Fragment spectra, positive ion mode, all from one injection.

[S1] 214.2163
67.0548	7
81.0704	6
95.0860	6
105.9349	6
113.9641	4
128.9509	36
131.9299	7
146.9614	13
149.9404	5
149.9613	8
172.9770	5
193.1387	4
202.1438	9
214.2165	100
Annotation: Tentative composition C13H28NO+. This spectrum alone may not be enough to confirm it. Eluted at 883 s.

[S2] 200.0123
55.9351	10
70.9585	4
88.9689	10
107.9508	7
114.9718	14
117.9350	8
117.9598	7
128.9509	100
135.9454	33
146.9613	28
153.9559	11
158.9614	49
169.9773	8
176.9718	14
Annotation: Likely inorganic or metal-containing ion. Estimated probability 0.80. Eluted at 835 s.

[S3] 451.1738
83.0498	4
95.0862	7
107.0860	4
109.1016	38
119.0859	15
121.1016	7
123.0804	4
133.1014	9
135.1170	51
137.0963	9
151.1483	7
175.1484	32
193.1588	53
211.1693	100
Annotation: Formula candidates: C26H27O7+ (score 0.51, explains 90%); C18H31N2O9S+ (score 0.11, explains 92%). If C26H27O7+: fragments: 175.1484 C13H19+, 151.1483 C11H19+, 137.0963 C9H13O+, 135.1170 C10H15+, 133.1014 C10H13+, 123.0804 C8H11O+, 121.1016 C9H13+, 119.0859 C9H11+, 109.1016 C8H13+, 107.0860 C8H11+, 95.0862 C7H11+, 83.0498 C5H7O+. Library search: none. Eluted at 741 s.

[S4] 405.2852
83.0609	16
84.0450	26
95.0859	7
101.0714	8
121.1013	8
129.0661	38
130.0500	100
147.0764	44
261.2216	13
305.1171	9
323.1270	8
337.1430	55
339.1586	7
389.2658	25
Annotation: Fragments with one fitting formula: 147.0764 C5H11N2O3+, 130.0500 C5H8NO3+, 129.0661 C5H9N2O2+, 121.1013 C9H13+, 101.0714 C4H9N2O+, 95.0859 C7H11+, 84.0450 C4H6NO+, 83.0609 C4H7N2+. No formula scored well. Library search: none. Eluted at 908 s.

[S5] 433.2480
69.0704	4	C5H9+
93.0703	4	C7H9+
98.9846	4
261.2203	4
285.1232	6	C16H17N2O3+
299.1389	76	C17H19N2O3+
311.1391	4	C18H19N2O3+
335.2589	5
347.1744	3
349.1544	4	C21H21N2O3+ (loss of C6H12)
350.1622	8	C21H22N2O3+•
363.1699	25	C22H23N2O3+ (loss of C5H10)
365.1859	6	C22H25N2O3+ (loss of C5H8)
433.2487	100	C27H33N2O3+ (precursor)
Annotation: Tentative composition C27H33N2O3+. Estimated probability 0.51. Eluted at 955 s.

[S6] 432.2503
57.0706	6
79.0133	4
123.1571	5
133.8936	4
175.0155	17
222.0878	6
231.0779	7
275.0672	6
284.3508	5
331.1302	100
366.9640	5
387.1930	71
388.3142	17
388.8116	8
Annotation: Neutral losses: C2H7N to 387.1930. Fragments with one fitting formula: 57.0706 C4H9+. No formula scored well. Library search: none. Eluted at 775 s.

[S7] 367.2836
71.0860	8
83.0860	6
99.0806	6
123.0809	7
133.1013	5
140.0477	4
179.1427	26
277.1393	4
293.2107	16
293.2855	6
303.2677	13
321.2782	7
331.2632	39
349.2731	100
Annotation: C22H39O4+; most likely C22H38O4 as [M+H]+. No structure assigned. Eluted at 913 s.

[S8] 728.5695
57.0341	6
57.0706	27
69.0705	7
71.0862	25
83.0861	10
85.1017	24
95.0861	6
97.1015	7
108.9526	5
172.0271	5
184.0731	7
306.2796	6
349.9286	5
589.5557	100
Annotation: Fragments with one fitting formula: 97.1015 C7H13+, 95.0861 C7H11+, 85.1017 C6H13+, 83.0861 C6H11+, 71.0862 C5H11+, 69.0705 C5H9+, 57.0706 C4H9+, 57.0341 C3H5O+. Formula candidates: C41H78NO9+ (score 0.19, explains 81%). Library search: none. Eluted at 997 s.

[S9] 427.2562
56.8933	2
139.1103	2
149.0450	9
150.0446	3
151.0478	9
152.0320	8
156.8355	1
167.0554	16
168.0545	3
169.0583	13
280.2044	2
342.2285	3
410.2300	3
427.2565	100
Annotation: Likely siloxane background ion. Estimated probability 0.95. Eluted at 844 s.

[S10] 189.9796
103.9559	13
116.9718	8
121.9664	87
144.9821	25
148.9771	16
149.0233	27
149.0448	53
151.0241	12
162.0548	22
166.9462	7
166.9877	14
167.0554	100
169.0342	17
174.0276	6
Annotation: Likely inorganic or metal-containing ion. Estimated probability 0.80. Eluted at 864 s.

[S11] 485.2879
57.0705	8	C4H9+
71.0861	6	C5H11+
89.0601	6	C4H9O2+
155.0102	9	C3H8O5P+
210.2604	5
313.2737	100	C19H37O3+
348.0896	7
415.2752	7
449.2659	8	C22H42O7P+ (loss of 2 H2O)
464.7369	7
485.2890	20	C22H46O9P+ (precursor)
Annotation: Probably LPG 16:0, C22H45O9P, as [M+H]+. Estimated probability 0.88. Eluted at 953 s.

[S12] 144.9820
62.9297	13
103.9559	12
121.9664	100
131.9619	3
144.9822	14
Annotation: Likely inorganic or metal-containing ion. Estimated probability 0.80. Eluted at 903 s.

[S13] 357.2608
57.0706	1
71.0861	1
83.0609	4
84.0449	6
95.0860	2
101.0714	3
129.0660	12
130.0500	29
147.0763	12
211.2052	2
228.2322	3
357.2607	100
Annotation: Composition C18H38NaO5+; not identified further. This ion alone may not settle the call. Eluted at 887 s.

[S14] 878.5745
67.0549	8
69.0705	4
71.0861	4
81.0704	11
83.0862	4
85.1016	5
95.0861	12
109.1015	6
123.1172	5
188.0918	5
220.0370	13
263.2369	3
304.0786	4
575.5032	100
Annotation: Fragments with one fitting formula: 109.1015 C8H13+, 95.0861 C7H11+, 85.1016 C6H13+, 81.0704 C6H9+, 67.0549 C5H7+. No formula scored well. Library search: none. Eluted at 907 s.

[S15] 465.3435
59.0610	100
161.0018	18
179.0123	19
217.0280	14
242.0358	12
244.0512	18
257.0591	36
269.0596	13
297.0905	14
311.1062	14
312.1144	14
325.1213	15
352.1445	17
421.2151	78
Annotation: Fragments with one fitting formula: 59.0610 C2H7N2+. No formula scored well. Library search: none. Eluted at 880 s.

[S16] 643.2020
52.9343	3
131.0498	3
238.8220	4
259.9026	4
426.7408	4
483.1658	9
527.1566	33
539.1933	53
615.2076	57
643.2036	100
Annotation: Neutral losses: CO to 615.2076. Formula candidates: C32H35O14+ (score 0.86, explains 77%). The first would be C32H34O14 as [M+H]+. If C32H35O14+: assigned ions: 615.2076 C31H35O13+, 539.1933 C29H31O10+, 527.1566 C27H27O11+, 483.1658 C26H27O9+, 131.0498 C9H7O+. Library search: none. Eluted at 835 s.

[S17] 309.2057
81.0703	5	C6H9+
95.0858	5	C7H11+
111.0445	15	C6H7O2+
137.0597	100	C8H9O2+
147.1166	7	C11H15+
149.0961	5	C10H13O+
203.1792	8	C15H23+
213.1635	4	C16H21+ (loss of C2H8O4)
231.1743	16	C16H23O+ (loss of C2H6O3)
245.1134	5
249.1850	18	C16H25O2+ (loss of C2H4O2)
277.1797	82	C17H25O3+ (loss of CH4O)
295.1902	7	C17H27O4+ (loss of CH2)
309.2038	7	C18H29O4+ (precursor)
Annotation: C18H29O4+; most likely C18H28O4 as [M+H]+. No structure assigned. Estimated probability 0.78. Eluted at 900 s.

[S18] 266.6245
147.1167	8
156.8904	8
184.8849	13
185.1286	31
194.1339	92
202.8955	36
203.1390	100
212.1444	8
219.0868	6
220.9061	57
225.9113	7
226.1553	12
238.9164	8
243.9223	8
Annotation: No formula scored well. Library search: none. Eluted at 775 s.

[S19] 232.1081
67.0549	83	C5H7+
81.0705	80	C6H9+
95.0860	70	C7H11+
109.1015	19
161.0017	26
161.9859	14
162.0567	14
169.0647	12
174.1277	14
176.0727	35
183.0805	95	C11H9N3+•
190.0879	57
191.0872	11
211.1113	100
Annotation: C12H14N3O2+; most likely C12H13N3O2 as [M+H]+. No structure assigned. Estimated probability 0.76. Eluted at 883 s.

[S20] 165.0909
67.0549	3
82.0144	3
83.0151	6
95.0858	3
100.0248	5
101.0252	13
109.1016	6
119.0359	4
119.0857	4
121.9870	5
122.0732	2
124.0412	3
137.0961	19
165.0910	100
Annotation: Composition C10H13O2+; not identified further. Eluted at 856 s.

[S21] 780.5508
67.0548	4
69.0705	6	C5H9+
81.0704	7	C6H9+
83.0861	9	C6H11+
86.0970	39	C5H12N+
95.0861	8	C7H11+
109.1016	4	C8H13+
121.1014	4	C9H13+
135.1170	5	C10H15+
146.9818	100	C2H5NaO4P+
575.5037	19
597.4855	49
721.4777	40	C39H71NaO8P+ (loss of C3H9N)
780.5514	47	C42H80NNaO8P+ (precursor)
Annotation: C42H80NNaO8P+; most likely C42H80NO8P as [M+Na]+. No structure assigned. Estimated probability 0.88. Eluted at 970 s.

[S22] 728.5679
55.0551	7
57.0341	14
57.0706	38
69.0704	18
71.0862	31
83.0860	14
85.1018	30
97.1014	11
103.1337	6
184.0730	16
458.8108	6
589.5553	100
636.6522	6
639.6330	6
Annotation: Formula candidates: C41H78NO9+ (score 0.63, explains 70%). The first would be C41H77NO9 as [M+H]+. If C41H78NO9+: peaks explained: 589.5553 C39H73O3+, 97.1014 C7H13+, 85.1018 C6H13+, 83.0860 C6H11+, 71.0862 C5H11+, 69.0704 C5H9+, 57.0706 C4H9+, 57.0341 C3H5O+, 55.0551 C4H7+. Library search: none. Eluted at 941 s.

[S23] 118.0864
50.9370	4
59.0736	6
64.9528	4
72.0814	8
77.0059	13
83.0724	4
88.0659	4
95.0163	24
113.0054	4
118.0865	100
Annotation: Neutral losses: CH2O2 to 72.0814. Fragments with one fitting formula: 72.0814 C4H10N+. No formula scored well. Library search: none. Eluted at 951 s.

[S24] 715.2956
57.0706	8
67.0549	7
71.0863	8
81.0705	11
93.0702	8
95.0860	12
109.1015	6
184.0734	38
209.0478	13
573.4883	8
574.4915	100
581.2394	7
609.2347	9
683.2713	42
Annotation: Neutral losses: CH4O to 683.2713. Fragments with one fitting formula: 109.1015 C8H13+, 95.0860 C7H11+, 93.0702 C7H9+, 81.0705 C6H9+, 71.0863 C5H11+, 67.0549 C5H7+, 57.0706 C4H9+. No formula scored well. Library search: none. Eluted at 1002 s.

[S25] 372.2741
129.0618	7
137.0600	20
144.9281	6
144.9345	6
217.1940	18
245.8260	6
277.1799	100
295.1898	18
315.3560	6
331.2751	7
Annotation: Formula candidates: C20H38NO5+ (score 0.30, explains 38%). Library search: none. Eluted at 806 s.

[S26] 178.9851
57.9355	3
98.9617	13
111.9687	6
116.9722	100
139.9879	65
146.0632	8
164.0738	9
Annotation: Likely inorganic or metal-containing ion. Estimated probability 0.80. Eluted at 813 s.

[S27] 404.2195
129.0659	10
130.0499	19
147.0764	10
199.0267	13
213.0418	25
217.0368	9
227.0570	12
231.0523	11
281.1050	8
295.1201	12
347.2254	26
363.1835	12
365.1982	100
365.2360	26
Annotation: Fragments with one fitting formula: 147.0764 C5H11N2O3+, 130.0499 C5H8NO3+, 129.0659 C5H9N2O2+. No formula scored well. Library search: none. Eluted at 928 s.

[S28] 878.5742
67.0548	8	C5H7+
69.0705	5	C5H9+
71.0862	6	C5H11+
81.0704	10	C6H9+
83.0861	4	C6H11+
85.1018	5	C6H13+
95.0860	10	C7H11+
109.1016	8	C8H13+
123.1174	3
188.0912	8
220.0371	12	C7H11NO5P+
304.0790	4
575.5032	100	C37H67O4+
794.5350	4	C44H77NO9P+ (loss of CH8O4)
Annotation: [M+H]+ of C45H84NO13P; a weak lead is CCCCCC=CCC=CCCCCCCCC(=O)OC(COC(=O)CCCCCCCCCCCCCCC)COP(=O)(O)OCCNCC1(O)OCC(O)C(O)C1O or something close to it. A better scan would help confirm this. Estimated probability 0.58. Eluted at 954 s.
Structure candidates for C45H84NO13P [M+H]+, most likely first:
- CCCCCC=CCC=CCCCCCCCC(=O)OC(COC(=O)CCCCCCCCCCCCCCC)COP(=O)(O)OCCNCC1(O)OCC(O)C(O)C1O: 58%
- not listed: 42%

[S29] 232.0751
53.9305	1
90.0478	1
105.0338	15	C7H5O+
167.9508	3
168.0222	2
174.1274	3
177.0697	3	C14H9+ (loss of C2HNO)
203.0730	3	C15H9N+•
204.0807	20	C15H10N+ (loss of CO)
222.0910	1
232.0757	100	C16H10NO+ (precursor)
Annotation: [M+H-H2O]+ of C16H11NO2, probably 2-Cyano-3,3-diphenylacrylic acid, N#CC(C(=O)O)=C(c1ccccc1)c1ccccc1. Likely class: Benzene and substituted derivatives. Estimated probability 0.78. Eluted at 990 s.
Structure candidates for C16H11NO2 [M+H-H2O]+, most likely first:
- 2-Cyano-3,3-diphenylacrylic acid, N#CC(C(=O)O)=C(c1ccccc1)c1ccccc1: 78%
- not listed: 22%

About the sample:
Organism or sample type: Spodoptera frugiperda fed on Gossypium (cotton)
Acquired on: Q Exactive
Preparation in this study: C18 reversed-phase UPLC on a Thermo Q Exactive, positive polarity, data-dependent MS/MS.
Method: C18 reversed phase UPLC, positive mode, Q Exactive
Material: larval midgut content
Dataset: Massive Cotton pos gutcontent faeces
